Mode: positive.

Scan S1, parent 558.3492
strong (>30%): 215.130 [C14H17NO+•] 541.322 [C25H49O12+ (loss of NH3)] 558.351 [C25H52NO12+ precursor]
medium (5-30%): 133.081 177.111 216.129 259.155 [C16H21NO2+•] 303.181 [C18H25NO3+•] 347.210 375.196 523.307 542.324 543.320 555.230
Result: Ion formula probably C25H52NO12+. Another ion of the same compound would help confirm this. (p = 0.76). It comes off at 3.7 min.

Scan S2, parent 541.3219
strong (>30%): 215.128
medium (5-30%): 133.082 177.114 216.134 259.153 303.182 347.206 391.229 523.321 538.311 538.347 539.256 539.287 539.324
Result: Ion formula C25H49O12+; adduct and structure open. A better scan would help confirm this. It comes off at 3.7 min.

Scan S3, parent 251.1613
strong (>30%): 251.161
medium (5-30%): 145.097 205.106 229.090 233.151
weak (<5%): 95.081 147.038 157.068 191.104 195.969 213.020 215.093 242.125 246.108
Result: Ion formula probably C13H24NaO3+. A better scan would help confirm this. It comes off at 3.8 min.

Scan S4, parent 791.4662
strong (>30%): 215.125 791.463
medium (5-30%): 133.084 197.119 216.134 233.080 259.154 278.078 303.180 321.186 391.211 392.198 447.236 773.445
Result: No annotation. It comes off at 3.8 min.

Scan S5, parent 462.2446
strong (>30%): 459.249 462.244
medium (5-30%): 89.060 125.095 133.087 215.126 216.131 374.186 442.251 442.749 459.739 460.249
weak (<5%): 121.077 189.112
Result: Small ions: 89.060 C4H9O2+. Often a marker: 89.060 (polyethylene glycol unit); isomers are possible. It comes off at 3.8 min.

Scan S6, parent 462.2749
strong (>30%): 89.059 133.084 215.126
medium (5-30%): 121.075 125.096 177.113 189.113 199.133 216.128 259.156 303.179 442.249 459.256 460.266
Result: Small ions: 125.096 C8H13O+, 89.059 C4H9O2+. Often a marker: 89.059 (polyethylene glycol unit); isomers are possible. It comes off at 3.9 min.

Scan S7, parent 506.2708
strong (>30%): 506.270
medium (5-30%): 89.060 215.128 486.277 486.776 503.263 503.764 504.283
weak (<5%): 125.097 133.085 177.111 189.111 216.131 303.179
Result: Ion formula probably C25H41NNaO8+. Another ion of the same compound would help confirm this. It comes off at 3.9 min.

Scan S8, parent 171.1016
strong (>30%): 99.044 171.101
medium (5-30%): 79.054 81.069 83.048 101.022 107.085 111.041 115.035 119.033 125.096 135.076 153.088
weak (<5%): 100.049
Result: Ion formula probably C9H15O3+. A better scan would help confirm this. It comes off at 3.9 min.

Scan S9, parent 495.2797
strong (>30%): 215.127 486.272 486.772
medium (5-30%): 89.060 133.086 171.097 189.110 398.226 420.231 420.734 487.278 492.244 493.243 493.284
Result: Small ions: 133.086 C6H13O3+, 89.060 C4H9O2+. Often a marker: 133.086 (polyethylene glycol unit); isomers are possible. It comes off at 3.9 min.

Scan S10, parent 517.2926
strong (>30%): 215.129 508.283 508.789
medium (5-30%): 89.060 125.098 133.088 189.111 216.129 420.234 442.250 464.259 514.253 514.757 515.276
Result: Small ions: 89.060 C4H9O2+. Often a marker: 89.060 (polyethylene glycol unit); isomers are possible. It comes off at 3.9 min.

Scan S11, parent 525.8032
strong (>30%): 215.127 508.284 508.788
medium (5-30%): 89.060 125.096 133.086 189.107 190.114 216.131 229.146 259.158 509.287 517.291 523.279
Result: Small ions: 133.086 C6H13O3+, 125.096 C8H13O+. Often a marker: 133.086 (polyethylene glycol unit); isomers are possible. It comes off at 3.9 min.

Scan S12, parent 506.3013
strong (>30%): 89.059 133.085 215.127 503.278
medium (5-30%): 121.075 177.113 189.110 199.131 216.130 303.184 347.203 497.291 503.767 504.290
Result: Small ions: 121.075 C7H9N2+, 89.059 C4H9O2+. Often a marker: 89.059 (polyethylene glycol unit); isomers are possible. It comes off at 3.9 min.

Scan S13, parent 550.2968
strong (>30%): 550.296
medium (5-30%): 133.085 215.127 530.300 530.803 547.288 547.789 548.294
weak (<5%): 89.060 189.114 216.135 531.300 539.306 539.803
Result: Small ions: 89.060 C4H9O2+. Often a marker: 89.060 (polyethylene glycol unit); isomers are possible. It comes off at 3.9 min.

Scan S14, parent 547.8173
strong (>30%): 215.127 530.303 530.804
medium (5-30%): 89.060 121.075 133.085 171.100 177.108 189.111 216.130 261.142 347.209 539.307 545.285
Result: Small ions: 89.060 C4H9O2+. Often a marker: 89.060 (polyethylene glycol unit); isomers are possible. It comes off at 3.9 min.

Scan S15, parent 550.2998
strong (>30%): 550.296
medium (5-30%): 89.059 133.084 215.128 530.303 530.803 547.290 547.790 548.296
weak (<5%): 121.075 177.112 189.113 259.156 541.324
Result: Small ions: 121.075 C7H9N2+, 89.059 C4H9O2+. Often a marker: 89.059 (polyethylene glycol unit); isomers are possible. It comes off at 3.9 min.

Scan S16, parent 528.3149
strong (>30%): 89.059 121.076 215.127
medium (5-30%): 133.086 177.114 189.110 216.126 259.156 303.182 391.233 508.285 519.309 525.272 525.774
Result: Small ions: 133.086 C6H13O3+, 121.076 C7H9N2+, 89.059 C4H9O2+. Often a marker: 133.086 (polyethylene glycol unit), 89.059 (polyethylene glycol unit); isomers are possible. It comes off at 3.9 min.

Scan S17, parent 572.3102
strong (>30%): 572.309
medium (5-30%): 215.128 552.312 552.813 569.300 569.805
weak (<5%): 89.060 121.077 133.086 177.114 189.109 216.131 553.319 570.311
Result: Small ions: 133.086 C6H13O3+, 89.060 C4H9O2+. Often a marker: 133.086 (polyethylene glycol unit), 89.060 (polyethylene glycol unit); isomers are possible. It comes off at 3.9 min.

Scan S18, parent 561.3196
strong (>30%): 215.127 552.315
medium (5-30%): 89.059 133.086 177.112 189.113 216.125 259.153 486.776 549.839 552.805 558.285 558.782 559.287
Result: Small ions: 133.086 C6H13O3+, 89.059 C4H9O2+. Often a marker: 133.086 (polyethylene glycol unit), 89.059 (polyethylene glycol unit); isomers are possible. It comes off at 4.0 min.

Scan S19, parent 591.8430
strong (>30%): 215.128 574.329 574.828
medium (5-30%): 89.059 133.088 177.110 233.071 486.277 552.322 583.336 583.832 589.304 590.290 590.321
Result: Small ions: 89.059 C4H9O2+. Often a marker: 89.059 (polyethylene glycol unit); isomers are possible. It comes off at 4.0 min.

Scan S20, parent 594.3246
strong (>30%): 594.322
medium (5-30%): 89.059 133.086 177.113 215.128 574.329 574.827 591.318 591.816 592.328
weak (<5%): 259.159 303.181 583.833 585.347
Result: Small ions: 133.086 C6H13O3+, 89.059 C4H9O2+. Often a marker: 133.086 (polyethylene glycol unit), 89.059 (polyethylene glycol unit); isomers are possible. It comes off at 4.0 min.

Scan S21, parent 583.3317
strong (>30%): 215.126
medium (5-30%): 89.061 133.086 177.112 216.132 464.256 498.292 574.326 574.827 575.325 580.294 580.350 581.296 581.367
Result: Small ions: 133.086 C6H13O3+. It comes off at 4.0 min.

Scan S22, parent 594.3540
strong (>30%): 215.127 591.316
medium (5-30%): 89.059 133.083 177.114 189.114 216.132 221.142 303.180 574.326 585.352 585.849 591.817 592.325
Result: Small ions: 89.059 C4H9O2+. Often a marker: 89.059 (polyethylene glycol unit); isomers are possible. It comes off at 4.0 min.

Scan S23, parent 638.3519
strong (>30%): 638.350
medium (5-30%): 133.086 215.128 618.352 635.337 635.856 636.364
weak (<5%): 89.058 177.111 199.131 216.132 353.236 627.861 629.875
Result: Small ions: 133.086 C6H13O3+. Often a marker: 133.086 (polyethylene glycol unit); isomers are possible. It comes off at 4.0 min.

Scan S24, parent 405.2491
strong (>30%): 217.144 245.136 387.236 [C20H35O7+ (loss of H2O)]
medium (5-30%): 97.102 [C7H13+] 125.096 [C8H13O+] 171.103 189.110 214.118 218.147 227.128 [C12H19O4+] 369.225 [C20H33O6+ (loss of 2 H2O)] 388.241 389.231 403.231
Result: Ion formula probably C20H37O8+. A better scan would help confirm this. (p = 0.78). It comes off at 4.0 min.

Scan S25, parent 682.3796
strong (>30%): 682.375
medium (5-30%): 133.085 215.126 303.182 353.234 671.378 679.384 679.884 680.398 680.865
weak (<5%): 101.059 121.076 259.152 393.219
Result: Small ions: 121.076 C7H9N2+. It comes off at 4.1 min.

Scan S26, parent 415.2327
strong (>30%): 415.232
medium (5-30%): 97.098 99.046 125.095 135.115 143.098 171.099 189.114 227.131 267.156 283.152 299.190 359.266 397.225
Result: Unassigned. It comes off at 4.1 min.

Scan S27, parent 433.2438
strong (>30%): 227.126 245.138 [C12H21O5+] 415.232 [C21H35O8+ (loss of H2O)]
medium (5-30%): 97.102 125.096 [C8H13O+] 189.112 [C9H17O4+] 246.141 397.223 398.228 416.235 431.244
weak (<5%): 171.099 431.205
Result: Ion formula probably C21H37O9+. A better scan would help confirm this. (p = 0.74). It comes off at 4.1 min.

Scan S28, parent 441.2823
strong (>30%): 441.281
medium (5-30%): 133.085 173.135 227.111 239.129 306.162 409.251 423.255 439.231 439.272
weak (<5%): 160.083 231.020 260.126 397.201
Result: No confident match or formula. It comes off at 4.1 min.

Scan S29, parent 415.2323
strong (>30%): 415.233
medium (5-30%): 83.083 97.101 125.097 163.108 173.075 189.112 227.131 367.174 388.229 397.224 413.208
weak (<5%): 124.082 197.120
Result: Ion formula probably C21H35O8+. A better scan would help confirm this. It comes off at 4.1 min.
